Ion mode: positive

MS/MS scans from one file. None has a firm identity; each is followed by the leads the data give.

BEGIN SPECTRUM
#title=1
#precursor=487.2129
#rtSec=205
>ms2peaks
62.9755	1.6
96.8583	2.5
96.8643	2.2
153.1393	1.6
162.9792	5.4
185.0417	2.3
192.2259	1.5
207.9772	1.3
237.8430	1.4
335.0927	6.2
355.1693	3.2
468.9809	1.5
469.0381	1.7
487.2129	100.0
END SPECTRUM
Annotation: Small ions: 153.1393 C9H17N2+. Formula: undetermined. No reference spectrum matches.

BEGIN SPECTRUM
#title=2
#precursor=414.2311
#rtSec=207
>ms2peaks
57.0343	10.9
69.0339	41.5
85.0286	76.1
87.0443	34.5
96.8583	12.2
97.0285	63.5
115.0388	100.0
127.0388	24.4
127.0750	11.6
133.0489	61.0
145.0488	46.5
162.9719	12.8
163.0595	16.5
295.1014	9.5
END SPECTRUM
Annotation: Small ions: 87.0443 C4H7O2+, 85.0286 C4H5O2+, 69.0339 C4H5O+, 57.0343 C3H5O+. Formula: undetermined. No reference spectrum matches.

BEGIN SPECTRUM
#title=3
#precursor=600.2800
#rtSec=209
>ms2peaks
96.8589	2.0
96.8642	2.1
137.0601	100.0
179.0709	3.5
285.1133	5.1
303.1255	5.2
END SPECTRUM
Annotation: Formula candidates: C32H42NO10+, score 0.36. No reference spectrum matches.

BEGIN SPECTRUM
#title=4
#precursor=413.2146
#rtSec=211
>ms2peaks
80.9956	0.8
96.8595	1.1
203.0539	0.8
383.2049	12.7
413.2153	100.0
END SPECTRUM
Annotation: Mass differences fit CH2O to 383.2049. Fragments: 383.2049 C18H32NaO7+, 203.0539 C6H12NaO6+, 80.9956 C2H2NaO2+. Best ion formula, uncertain: C19H34NaO8+.

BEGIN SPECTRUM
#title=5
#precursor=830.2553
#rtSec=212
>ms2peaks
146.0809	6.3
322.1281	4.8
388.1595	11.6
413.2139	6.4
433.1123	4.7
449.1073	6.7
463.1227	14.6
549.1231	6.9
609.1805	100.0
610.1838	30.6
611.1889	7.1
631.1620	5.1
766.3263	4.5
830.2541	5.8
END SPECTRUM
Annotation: Best ion formula, uncertain: C32H48NO24+. A better scan would help confirm this.

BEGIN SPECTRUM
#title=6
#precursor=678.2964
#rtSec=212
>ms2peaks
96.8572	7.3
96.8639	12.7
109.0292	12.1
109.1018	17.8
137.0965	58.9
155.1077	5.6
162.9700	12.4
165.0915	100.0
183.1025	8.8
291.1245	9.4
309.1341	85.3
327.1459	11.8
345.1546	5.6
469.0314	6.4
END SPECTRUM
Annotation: Fragment formulas: 309.1341 C16H21O6+, 165.0915 C10H13O2+. C30H48NO16+; most likely C30H44O16 as [M+NH4]+. No structure assigned.

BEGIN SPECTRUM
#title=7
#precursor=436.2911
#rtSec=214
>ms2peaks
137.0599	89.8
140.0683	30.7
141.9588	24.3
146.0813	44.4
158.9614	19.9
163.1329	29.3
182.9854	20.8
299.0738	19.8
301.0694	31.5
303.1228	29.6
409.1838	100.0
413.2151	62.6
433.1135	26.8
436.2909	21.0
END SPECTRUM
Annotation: Best ion formula, uncertain: C21H42NO8+. This ion alone may not settle the call. Some main peaks are unassigned, so the spectrum may be mixed.

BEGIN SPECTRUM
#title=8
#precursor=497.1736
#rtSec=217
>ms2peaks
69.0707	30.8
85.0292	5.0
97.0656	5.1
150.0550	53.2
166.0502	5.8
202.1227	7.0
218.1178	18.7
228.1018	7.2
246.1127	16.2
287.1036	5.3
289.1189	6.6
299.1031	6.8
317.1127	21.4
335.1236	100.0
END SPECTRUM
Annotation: Mass differences fit C6H10O5 to 335.1236, C6H12O6 to 317.1127. C22H29N2O11+; most likely C22H28N2O11 as [M+H]+. No structure assigned.

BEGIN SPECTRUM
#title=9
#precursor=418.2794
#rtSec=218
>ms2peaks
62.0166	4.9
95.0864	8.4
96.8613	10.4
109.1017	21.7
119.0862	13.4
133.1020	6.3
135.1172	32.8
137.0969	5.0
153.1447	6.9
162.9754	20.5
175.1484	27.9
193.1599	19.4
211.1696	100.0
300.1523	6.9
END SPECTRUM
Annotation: Assigned ions: 211.1696 C13H23O2+, 135.1172 C10H15+. C21H40NO7+; most likely C21H36O7 as [M+NH4]+. No structure assigned.

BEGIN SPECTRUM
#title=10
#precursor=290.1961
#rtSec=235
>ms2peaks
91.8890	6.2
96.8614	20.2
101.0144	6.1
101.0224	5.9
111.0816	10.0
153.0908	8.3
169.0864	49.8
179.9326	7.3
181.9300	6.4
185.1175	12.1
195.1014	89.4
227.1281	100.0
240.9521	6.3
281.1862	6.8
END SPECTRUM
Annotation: Best ion formula, uncertain: C14H28NO5+. The call may need more than this one scan.

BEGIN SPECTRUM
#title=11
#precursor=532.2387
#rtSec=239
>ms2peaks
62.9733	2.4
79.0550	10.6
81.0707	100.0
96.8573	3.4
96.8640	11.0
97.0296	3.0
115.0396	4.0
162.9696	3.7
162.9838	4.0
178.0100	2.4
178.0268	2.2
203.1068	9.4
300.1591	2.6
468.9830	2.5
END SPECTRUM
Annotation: Small ions: 81.0707 C6H9+, 79.0550 C6H7+. Formula: undetermined. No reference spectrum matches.

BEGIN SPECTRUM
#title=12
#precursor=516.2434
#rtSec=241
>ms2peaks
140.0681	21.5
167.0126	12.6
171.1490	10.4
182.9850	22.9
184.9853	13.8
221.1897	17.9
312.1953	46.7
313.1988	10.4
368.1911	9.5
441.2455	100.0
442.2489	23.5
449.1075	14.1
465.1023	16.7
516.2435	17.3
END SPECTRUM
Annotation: Best ion formula, uncertain: C24H38NO11+. A better scan would help confirm this.

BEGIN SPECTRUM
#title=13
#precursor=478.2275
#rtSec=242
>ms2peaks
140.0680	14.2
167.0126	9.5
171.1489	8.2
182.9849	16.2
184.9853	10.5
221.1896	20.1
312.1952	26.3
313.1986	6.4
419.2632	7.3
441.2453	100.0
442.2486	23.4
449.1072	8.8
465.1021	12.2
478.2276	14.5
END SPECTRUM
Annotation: Ion formula C21H36NO11+; adduct and structure open. A better scan would help confirm this. Some main peaks are unassigned, so the spectrum may be mixed.

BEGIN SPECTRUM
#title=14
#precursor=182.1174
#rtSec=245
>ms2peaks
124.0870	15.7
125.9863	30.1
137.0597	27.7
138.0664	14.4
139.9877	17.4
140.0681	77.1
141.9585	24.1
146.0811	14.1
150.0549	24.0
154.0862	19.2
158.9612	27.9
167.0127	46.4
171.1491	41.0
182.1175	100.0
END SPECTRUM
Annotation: Mass differences fit C2H4 to 154.0862, C2H7N to 137.0597. Best ion formula, uncertain: C10H16NO2+. Some main peaks are unassigned, so the spectrum may be mixed.

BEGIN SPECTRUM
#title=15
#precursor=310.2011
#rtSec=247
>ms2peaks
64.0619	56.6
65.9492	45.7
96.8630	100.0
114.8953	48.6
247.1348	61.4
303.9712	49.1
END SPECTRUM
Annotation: Best ion formula, uncertain: C17H28NO4+. Some main peaks are unassigned, so the spectrum may be mixed.
